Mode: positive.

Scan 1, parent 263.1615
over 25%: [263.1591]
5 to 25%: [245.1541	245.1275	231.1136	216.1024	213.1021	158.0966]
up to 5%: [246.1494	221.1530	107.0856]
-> Fragments with one fitting formula: 107.0856 C8H11+. No confident formula. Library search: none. RT 449 s.

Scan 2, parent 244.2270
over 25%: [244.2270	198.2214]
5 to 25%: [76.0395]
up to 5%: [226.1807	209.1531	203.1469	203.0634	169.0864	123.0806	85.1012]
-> Precursor loses CH2O2 to 198.2214. Fragments: 198.2214 C13H28N+, 123.0806 C8H11O+, 85.1012 C6H13+, 76.0395 C2H6NO2+. Tentatively 2-(dodecylamino)acetic acid, CCCCCCCCCCCCNCC(=O)O or a related isomer (C14H29NO2, [M+H]+). Class: Carboxylic acids and derivatives. RT 451 s.
Chance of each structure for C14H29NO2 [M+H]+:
- 2-(dodecylamino)acetic acid, CCCCCCCCCCCCNCC(=O)O, p=61%
- something else, p=39%

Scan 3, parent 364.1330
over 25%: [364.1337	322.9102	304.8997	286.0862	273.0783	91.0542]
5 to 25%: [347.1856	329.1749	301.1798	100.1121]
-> Precursor loses C6H6 to 286.0862. Fragments with one fitting formula: 100.1121 C6H14N+, 91.0542 C7H7+. Often a marker: 91.0542 (benzyl or tropylium); isomers are possible. No confident formula. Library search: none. RT 456 s.

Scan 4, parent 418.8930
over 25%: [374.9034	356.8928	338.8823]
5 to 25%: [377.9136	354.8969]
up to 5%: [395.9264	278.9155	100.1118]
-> Reads as inorganic or metal-containing ion. RT 465 s.

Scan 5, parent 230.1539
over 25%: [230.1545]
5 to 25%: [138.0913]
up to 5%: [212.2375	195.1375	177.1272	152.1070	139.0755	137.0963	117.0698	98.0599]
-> Fragments: 177.1272 C12H17O+, 138.0913 C8H12NO+, 117.0698 C9H9+, 98.0599 C5H8NO+. Ion C15H20NO+, likely [M+H]+ of C15H19NO; structure open. RT 471 s.

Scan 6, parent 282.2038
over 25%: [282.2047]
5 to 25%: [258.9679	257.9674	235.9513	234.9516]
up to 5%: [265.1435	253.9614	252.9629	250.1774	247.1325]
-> Ion formula probably C14H29NNaO3+. This ion alone may not settle the call. RT 487 s.

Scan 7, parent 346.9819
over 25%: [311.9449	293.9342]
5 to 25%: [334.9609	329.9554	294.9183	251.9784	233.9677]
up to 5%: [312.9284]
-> Reads as inorganic or metal-containing ion. RT 499 s.

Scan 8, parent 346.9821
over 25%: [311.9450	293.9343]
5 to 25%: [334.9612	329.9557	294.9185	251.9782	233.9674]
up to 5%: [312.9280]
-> Reads as inorganic or metal-containing ion. RT 550 s.

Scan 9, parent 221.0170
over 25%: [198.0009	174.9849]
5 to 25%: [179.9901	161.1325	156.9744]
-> Reads as inorganic or metal-containing ion. RT 559 s.

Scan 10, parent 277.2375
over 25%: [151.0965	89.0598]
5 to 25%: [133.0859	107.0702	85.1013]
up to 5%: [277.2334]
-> Peaks explained: 151.0965 C6H15O4+, 107.0702 C4H11O3+, 85.1013 C6H13+. Likely 2-[2-(2-nonoxyethoxy)ethoxy]ethanol, CCCCCCCCCOCCOCCOCCO (C15H32O4, [M+H]+). Class: Organooxygen compounds. RT 584 s.
Chance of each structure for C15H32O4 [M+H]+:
- 2-[2-(2-nonoxyethoxy)ethoxy]ethanol, CCCCCCCCCOCCOCCOCCO, p=74%
- 2-[2-[2-(2-methyloctoxy)ethoxy]ethoxy]ethanol, CCCCCCC(C)COCCOCCOCCO, p=3%
- something else, p=23%

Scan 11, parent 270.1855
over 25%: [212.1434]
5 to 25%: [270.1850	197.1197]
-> Ion formula probably C18H24NO+. RT 584 s.

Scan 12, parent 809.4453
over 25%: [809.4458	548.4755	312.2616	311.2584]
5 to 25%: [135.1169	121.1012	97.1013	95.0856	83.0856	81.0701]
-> Fragments with one fitting formula: 135.1169 C10H15+, 121.1012 C9H13+, 95.0856 C7H11+, 83.0856 C6H11+, 81.0701 C6H9+. No confident formula. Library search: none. RT 587 s.

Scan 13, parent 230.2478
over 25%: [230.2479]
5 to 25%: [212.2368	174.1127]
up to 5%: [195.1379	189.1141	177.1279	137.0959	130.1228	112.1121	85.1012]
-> Precursor loses H2O to 212.2368. Assigned ions: 212.2368 C14H30N+, 130.1228 C7H16NO+, 112.1121 C7H14N+. Ion formula probably C14H32NO+. RT 605 s.

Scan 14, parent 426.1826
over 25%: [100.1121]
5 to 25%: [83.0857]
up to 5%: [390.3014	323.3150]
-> Fragments with one fitting formula: 100.1121 C6H14N+, 83.0857 C6H11+. Ranked ion formulas (unconfirmed): C24H29NO4P+ (69% of fragment height). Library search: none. RT 608 s.

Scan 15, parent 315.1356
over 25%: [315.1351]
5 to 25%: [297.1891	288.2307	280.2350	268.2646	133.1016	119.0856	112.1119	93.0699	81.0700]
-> Fragments with one fitting formula: 133.1016 C10H13+, 119.0856 C9H11+, 112.1119 C7H14N+, 93.0699 C7H9+, 81.0700 C6H9+. No confident formula. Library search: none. RT 615 s.

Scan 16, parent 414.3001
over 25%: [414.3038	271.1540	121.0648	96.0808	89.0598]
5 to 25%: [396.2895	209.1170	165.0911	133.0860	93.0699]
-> Precursor loses H2O to 396.2895. Fragments with one fitting formula: 165.0911 C10H13O2+, 133.0860 C6H13O3+, 121.0648 C8H9O+, 96.0808 C6H10N+, 89.0598 C4H9O2+. Often a marker: 133.0860 (polyethylene glycol unit), 89.0598 (polyethylene glycol unit); isomers are possible. No confident formula. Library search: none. RT 627 s.

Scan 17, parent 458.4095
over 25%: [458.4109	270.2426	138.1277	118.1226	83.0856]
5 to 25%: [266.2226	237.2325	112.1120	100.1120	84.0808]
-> Fragments with one fitting formula: 138.1277 C9H16N+, 118.1226 C6H16NO+, 112.1120 C7H14N+, 84.0808 C5H10N+, 83.0856 C6H11+. Often a marker: 84.0808 (lysine or pipecolate immonium); isomers are possible. No confident formula. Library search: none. RT 644 s.

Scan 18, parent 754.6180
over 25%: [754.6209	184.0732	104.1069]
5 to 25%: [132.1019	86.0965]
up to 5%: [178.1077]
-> Fragments with one fitting formula: 132.1019 C6H14NO2+, 104.1069 C5H14NO+, 86.0965 C5H12N+. Often a marker: 104.1069 (choline); isomers are possible. No confident formula. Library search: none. RT 648 s.

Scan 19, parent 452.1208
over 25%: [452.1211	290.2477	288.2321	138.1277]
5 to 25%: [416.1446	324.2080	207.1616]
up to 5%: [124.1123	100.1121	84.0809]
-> Precursor loses HCl to 416.1446. Fragments with one fitting formula: 138.1277 C9H16N+. No confident formula. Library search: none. RT 654 s.

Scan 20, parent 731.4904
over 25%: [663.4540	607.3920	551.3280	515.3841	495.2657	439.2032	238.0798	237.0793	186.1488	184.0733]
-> No confident formula. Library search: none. RT 665 s.

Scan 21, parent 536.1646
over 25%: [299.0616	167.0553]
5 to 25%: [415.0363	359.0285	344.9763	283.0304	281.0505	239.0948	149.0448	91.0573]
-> Reads as siloxane background ion. RT 669 s.

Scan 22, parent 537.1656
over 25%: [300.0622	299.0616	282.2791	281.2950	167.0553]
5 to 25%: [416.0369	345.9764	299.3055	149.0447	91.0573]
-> Fragments with one fitting formula: 149.0447 C5H9O5+. No confident formula. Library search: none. RT 671 s.

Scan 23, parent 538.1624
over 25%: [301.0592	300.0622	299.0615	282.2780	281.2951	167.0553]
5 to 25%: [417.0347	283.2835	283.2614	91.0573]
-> No confident formula. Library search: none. RT 672 s.

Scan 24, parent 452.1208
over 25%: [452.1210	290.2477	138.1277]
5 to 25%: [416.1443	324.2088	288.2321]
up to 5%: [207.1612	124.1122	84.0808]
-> Precursor loses HCl to 416.1443. Fragments with one fitting formula: 138.1277 C9H16N+. No confident formula. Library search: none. RT 675 s.

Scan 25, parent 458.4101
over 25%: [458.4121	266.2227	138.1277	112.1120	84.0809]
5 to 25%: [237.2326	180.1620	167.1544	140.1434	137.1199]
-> Ranked ion formulas (unconfirmed): C29H52N3O+ (96% of fragment height). If right, neutral C29H51N3O, [M+H]+. If C29H52N3O+: peaks explained: 266.2227 C15H28N3O+, 138.1277 C9H16N+, 84.0809 C5H10N+. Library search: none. RT 677 s.

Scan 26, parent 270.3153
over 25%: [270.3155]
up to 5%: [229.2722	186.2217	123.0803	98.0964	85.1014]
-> Fragments: 186.2217 C12H28N+, 85.1014 C6H13+. Composition C18H40N+; not identified further. RT 686 s.

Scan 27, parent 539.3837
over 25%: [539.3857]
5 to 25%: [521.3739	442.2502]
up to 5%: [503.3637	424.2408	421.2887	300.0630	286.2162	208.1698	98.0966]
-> Precursor loses H2O to 521.3739, 2 H2O to 503.3637. Ion formula probably C33H51N2O4+. This ion alone may not settle the call. RT 697 s.

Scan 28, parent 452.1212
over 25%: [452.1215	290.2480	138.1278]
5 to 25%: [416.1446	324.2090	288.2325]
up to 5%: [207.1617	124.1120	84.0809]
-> Precursor loses HCl to 416.1446. Fragments with one fitting formula: 138.1278 C9H16N+. No confident formula. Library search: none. RT 721 s.

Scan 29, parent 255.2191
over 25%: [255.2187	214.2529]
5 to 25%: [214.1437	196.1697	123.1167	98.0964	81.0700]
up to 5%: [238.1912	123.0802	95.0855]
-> Fragments with one fitting formula: 98.0964 C6H12N+. No confident formula. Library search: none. RT 724 s.

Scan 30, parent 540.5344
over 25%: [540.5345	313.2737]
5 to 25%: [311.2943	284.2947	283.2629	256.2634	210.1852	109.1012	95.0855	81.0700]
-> Fragment formulas: 313.2737 C19H37O3+, 311.2943 C20H39O2+, 284.2947 C18H38NO+, 256.2634 C16H34NO+. Ion formula probably C34H70NO3+. RT 729 s.

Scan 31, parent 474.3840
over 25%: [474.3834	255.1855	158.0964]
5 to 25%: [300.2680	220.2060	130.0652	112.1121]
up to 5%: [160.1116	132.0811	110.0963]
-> Fragments with one fitting formula: 158.0964 C11H12N+, 130.0652 C9H8N+, 112.1121 C7H14N+. Often a marker: 130.0652 (indole methylene); isomers are possible. Ranked ion formulas (unconfirmed): C32H48N3+ (90% of fragment height). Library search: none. RT 739 s.

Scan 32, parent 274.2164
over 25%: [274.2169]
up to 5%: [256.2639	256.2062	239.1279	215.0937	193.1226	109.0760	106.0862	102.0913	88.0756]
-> Precursor loses H2O to 256.2062. Fragments: 256.2062 C18H26N+, 102.0913 C5H12NO+, 88.0756 C4H10NO+. Ion formula probably C18H28NO+. RT 741 s.

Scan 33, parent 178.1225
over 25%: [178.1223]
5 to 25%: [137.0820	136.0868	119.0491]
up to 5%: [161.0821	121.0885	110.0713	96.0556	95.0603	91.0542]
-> Precursor loses C3H9N to 119.0491. Composition C11H16NO+; not identified further. This ion alone may not settle the call. RT 758 s.

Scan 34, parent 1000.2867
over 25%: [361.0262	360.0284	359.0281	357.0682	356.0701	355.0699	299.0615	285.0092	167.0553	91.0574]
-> Reads as siloxane background ion. RT 760 s.

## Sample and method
Source given for the study: environmental samples
Instrument: Q Exactive
Extract: solid phase extraction (PPL), methanol
Method: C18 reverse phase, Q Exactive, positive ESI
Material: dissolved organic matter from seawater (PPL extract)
Study: Lab ETNP 2017 and 2018
